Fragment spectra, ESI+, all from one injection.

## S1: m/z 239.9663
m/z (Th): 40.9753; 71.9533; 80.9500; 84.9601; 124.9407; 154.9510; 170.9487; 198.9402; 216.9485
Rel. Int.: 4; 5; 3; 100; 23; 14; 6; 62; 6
Likely inorganic or metal-containing ion. Confidence 0.80. Elutes at 35 s.

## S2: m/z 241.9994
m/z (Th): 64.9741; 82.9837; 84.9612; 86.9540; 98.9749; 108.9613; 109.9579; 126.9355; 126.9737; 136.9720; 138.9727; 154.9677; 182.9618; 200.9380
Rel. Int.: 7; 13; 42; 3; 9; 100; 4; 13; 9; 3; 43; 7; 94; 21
Likely inorganic or metal-containing ion. Confidence 0.80. Elutes at 35 s.

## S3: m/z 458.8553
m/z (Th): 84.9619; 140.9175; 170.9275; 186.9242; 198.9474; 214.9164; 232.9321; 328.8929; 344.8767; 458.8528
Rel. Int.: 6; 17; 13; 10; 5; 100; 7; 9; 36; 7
Likely inorganic or metal-containing ion. Confidence 0.80. Elutes at 35 s.

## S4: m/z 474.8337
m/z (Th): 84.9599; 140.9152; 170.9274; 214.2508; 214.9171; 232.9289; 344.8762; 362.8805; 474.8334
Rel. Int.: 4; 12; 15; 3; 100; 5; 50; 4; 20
Likely inorganic or metal-containing ion. Confidence 0.80. Elutes at 36 s.

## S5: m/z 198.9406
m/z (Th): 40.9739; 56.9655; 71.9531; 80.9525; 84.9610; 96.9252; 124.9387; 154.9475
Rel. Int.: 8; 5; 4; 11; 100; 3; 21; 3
Likely inorganic or metal-containing ion. Confidence 0.80. Elutes at 36 s.

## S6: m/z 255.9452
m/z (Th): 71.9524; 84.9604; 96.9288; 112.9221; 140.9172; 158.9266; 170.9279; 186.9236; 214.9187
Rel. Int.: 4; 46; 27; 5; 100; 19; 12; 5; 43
Likely inorganic or metal-containing ion. Confidence 0.80. Elutes at 36 s.

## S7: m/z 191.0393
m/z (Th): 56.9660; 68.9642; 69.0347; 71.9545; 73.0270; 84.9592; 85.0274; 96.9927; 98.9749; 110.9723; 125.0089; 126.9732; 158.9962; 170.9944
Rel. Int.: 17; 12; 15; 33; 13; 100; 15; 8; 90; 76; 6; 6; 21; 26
Reads as calcium adduct ion (CaC6H14NOCl+). Confidence 0.64. Elutes at 38 s.

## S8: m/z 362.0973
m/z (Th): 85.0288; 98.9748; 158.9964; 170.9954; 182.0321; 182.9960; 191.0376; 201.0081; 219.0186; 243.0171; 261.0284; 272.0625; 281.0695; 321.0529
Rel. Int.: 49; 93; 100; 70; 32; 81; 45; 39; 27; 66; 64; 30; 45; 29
Small ions: 85.0288 C4H5O2+. No formula scored well. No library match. Elutes at 38 s.

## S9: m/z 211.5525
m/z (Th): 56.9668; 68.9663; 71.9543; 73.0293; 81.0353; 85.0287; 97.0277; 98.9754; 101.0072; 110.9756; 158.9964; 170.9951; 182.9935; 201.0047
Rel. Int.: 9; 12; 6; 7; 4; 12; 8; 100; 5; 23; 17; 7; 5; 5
No formula scored well. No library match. Elutes at 39 s.

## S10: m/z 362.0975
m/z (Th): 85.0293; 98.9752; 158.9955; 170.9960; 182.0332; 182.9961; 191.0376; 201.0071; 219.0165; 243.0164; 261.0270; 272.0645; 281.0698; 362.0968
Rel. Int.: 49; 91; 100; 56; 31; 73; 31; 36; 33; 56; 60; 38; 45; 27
Mass differences fit C6H12O6 to 182.0332. Small ions: 85.0293 C4H5O2+. No formula scored well. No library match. Elutes at 39 s.

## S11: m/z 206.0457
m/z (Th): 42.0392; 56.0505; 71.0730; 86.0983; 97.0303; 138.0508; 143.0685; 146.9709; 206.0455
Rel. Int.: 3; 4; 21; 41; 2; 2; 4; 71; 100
Ion formula C5H13NNaO4S+; adduct and structure open. This scan alone may not settle the call. Elutes at 39 s.

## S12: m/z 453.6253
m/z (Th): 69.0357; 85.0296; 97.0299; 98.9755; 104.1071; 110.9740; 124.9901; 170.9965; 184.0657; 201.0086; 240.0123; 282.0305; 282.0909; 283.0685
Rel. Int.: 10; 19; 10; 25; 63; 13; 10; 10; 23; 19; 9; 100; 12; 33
Small ions: 104.1071 C5H14NO+, 85.0296 C4H5O2+. Commonly read as 104.1071 (choline), though other structures fit. No formula scored well. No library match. Elutes at 39 s.

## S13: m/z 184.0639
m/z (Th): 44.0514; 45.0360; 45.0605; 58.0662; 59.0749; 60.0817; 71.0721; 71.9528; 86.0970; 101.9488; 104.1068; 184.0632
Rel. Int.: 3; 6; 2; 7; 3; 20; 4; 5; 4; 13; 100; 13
ion: -; -; -; C3H8N+ dimethyliminium; -; C3H10N+ protonated trimethylamine; -; -; -; -; C5H14NO+ choline; precursor
[M+H]+ of C5H13NO4S, probably choline sulfate, C[N+](C)(C)CCOS(=O)(=O)[O-]. Class: Organic sulfuric acids and derivatives. Confidence 0.81. Elutes at 41 s.
Chance of each structure for C5H13NO4S [M+H]+: 0.81 choline sulfate, C[N+](C)(C)CCOS(=O)(=O)[O-]; 0.19 other

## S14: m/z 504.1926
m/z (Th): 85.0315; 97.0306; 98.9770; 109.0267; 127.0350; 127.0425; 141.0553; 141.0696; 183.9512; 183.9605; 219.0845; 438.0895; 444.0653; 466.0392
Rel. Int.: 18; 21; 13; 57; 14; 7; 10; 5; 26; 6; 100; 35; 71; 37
Small ions: 141.0696 C11H9+, 141.0553 C7H9O3+. No formula scored well. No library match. Elutes at 42 s.

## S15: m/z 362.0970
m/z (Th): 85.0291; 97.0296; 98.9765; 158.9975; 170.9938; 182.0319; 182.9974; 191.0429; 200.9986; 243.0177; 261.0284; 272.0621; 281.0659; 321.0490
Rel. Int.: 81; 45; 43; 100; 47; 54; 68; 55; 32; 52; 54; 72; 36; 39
Small ions: 85.0291 C4H5O2+. No formula scored well. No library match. Elutes at 44 s.

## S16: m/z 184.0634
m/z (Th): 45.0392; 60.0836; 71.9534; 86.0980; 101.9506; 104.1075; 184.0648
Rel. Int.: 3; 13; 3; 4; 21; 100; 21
ion: -; -; -; -; -; C5H14NO+ (SO3 lost); precursor
Tentatively choline sulfate, C[N+](C)(C)CCOS(=O)(=O)[O-] (C5H14NO4S, [M]+). Class: Organic sulfuric acids and derivatives. Confidence 0.69. Elutes at 45 s.
Chance of each structure for C5H13NO4S [M]+: 0.69 choline sulfate, C[N+](C)(C)CCOS(=O)(=O)[O-]; 0.31 other

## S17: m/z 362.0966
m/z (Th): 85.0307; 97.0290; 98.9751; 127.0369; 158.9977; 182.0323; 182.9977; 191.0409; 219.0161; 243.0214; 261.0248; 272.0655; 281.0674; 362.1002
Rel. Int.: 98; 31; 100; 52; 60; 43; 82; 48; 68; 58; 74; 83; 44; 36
Mass differences fit C6H12O6 to 182.0323. Small ions: 97.0290 C5H5O2+. No formula scored well. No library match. Elutes at 46 s.

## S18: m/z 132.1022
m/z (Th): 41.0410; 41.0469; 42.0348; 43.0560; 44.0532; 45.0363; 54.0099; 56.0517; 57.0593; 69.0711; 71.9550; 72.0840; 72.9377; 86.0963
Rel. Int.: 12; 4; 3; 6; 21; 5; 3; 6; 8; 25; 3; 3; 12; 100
ion: -; -; -; -; -; -; -; -; -; -; -; -; -; C5H12N+ (CH2O2 lost)
Likely formula C6H13NO2 ([M+H]+, ion C6H14NO2+). This scan alone may not settle the call. Confidence 0.81. Elutes at 60 s.

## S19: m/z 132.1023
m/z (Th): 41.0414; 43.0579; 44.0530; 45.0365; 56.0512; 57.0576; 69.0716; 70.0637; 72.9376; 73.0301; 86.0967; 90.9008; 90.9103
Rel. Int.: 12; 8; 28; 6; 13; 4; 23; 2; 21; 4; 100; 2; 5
ion: -; -; -; -; -; -; -; -; -; -; C5H12N+ (CH2O2 lost); -; -
[M+H]+ of C6H13NO2; a weak lead is Isoleucine, CCC(C)C(N)C(=O)O or something close to it. Class: Carboxylic acids and derivatives. This scan alone may not settle the call. Confidence 0.61. Elutes at 61 s.
Chance of each structure for C6H13NO2 [M+H]+: 0.61 Isoleucine, CCC(C)C(N)C(=O)O; 0.14 Leucine, CC(C)CC(N)C(=O)O; 0.25 other

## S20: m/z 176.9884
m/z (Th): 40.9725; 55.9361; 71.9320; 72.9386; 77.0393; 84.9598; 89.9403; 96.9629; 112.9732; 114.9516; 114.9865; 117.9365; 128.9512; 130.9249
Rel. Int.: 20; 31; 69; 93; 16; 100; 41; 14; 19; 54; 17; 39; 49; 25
Likely inorganic or metal-containing ion. Confidence 0.80. Elutes at 66 s.

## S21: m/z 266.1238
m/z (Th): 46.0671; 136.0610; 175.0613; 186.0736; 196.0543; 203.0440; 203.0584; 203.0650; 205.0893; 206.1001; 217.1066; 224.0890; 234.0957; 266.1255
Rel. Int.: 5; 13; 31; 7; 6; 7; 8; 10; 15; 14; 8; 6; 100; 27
Tentative composition C11H16N5O3+. This scan alone may not settle the call. Much of the strong signal is not assigned to this ion. Elutes at 129 s.

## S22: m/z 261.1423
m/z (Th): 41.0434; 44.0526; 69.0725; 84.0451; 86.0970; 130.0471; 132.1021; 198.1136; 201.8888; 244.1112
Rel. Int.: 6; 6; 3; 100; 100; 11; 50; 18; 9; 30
ion: -; -; -; C4H6NO+; C5H12N+; -; C6H14NO2+; C10H16NO3+ (CH5NO2 lost); -; -
[M+H]+ of C11H20N2O5; a weak lead is gamma-Glutamylleucine, CC(C)CC(NC(=O)CCC(N)C(=O)O)C(=O)O or something close to it. Class: Carboxylic acids and derivatives. Confidence 0.56. Elutes at 130 s.
Chance of each structure for C11H20N2O5 [M+H]+: 0.56 gamma-Glutamylleucine, CC(C)CC(NC(=O)CCC(N)C(=O)O)C(=O)O; 0.15 gamma-Glu-Ile, CCC(C)C(NC(=O)CCC(N)C(=O)O)C(=O)O; 0.08 2-[[(4S)-4-amino-4-carboxybutanoyl]amino]hexanoic acid, CCCCC(NC(=O)CCC(N)C(=O)O)C(=O)O; 0.21 other

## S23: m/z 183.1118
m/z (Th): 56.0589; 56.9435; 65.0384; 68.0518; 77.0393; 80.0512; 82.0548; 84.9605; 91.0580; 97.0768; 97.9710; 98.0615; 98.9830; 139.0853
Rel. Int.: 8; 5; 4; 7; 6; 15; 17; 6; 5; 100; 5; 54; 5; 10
Small ions: 97.0768 C5H9N2+, 77.0393 C6H5+. No formula scored well. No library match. Elutes at 131 s.

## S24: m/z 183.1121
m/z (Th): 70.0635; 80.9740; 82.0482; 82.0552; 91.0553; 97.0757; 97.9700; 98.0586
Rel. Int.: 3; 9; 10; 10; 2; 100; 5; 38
ion: -; -; -; -; -; C5H9N2+ (C4H6O2 lost); -; -
Tentative composition C9H15N2O2+. This spectrum alone may not be enough to confirm it. Confidence 0.55. Elutes at 133 s.

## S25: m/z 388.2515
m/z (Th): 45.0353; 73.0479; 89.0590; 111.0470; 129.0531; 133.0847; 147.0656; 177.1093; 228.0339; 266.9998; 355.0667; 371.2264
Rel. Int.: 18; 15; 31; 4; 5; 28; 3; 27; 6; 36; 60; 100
Tentative composition C16H38NO9+. This scan alone may not settle the call. Elutes at 136 s.

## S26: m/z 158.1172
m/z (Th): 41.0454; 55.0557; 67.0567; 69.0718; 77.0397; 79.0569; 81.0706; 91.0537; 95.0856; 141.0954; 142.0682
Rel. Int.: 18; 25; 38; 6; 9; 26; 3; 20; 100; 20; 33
Tentative composition C8H16NO2+. This scan alone may not settle the call. Elutes at 140 s.

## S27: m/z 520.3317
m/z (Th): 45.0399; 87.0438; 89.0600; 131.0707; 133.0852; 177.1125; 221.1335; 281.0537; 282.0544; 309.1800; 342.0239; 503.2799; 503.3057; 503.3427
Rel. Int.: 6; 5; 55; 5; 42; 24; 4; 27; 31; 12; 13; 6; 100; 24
ion: -; C4H7O2+; C4H9O2+; C6H11O3+; C6H13O3+; C8H17O4+; C17H17+; -; -; -; -; -; C22H47O12+ (NH3 lost); -
Tentatively undecaethylene glycol, OCCOCCOCCOCCOCCOCCOCCOCCOCCOCCOCCO (C22H46O12, [M+NH4]+). Confidence 0.63. Elutes at 144 s.
Chance of each structure for C22H46O12 [M+NH4]+: 0.63 undecaethylene glycol, OCCOCCOCCOCCOCCOCCOCCOCCOCCOCCOCCO; 0.37 other

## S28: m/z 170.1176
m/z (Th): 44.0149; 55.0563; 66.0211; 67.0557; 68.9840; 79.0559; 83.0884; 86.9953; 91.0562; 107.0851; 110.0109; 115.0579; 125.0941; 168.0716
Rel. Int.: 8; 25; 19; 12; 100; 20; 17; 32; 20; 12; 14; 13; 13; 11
Ion formula C9H16NO2+; adduct and structure open. This scan alone may not settle the call. Much of the strong signal is not assigned to this ion. Elutes at 154 s.

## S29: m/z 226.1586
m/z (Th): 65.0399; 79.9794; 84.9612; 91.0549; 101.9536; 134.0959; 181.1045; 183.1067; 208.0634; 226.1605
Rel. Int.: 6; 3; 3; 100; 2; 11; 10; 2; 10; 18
ion: -; -; -; C7H7+; -; C9H12N+ (C7H8 lost); -; -; -; precursor
Tentative composition C16H20N+. This spectrum alone may not be enough to confirm it. Confidence 0.73. Elutes at 156 s.

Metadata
Source given for the study: unidentified soil organisms
Instrument: TripleTOF 5600
Material: soil
Method: positive mode, TripleTOF 5600
Title: Nitrogen deposition soil samples
